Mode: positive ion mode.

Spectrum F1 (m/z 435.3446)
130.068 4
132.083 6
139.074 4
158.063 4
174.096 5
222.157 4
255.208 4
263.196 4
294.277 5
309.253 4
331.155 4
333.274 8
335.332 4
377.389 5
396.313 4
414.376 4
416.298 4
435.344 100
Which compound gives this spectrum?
Ion formula C25H48NaO4+; adduct and structure open. Another ion of the same compound would help confirm this. Elutes at 8.6 min.

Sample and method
Organism or sample type: Homo sapiens
Acquired on: maXis
Method: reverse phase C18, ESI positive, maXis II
Clinical group: healthy
Material: feces
Extract: methanol-water (1:1)
Data set: twin study
Tags: fecal, NAFLD, twins
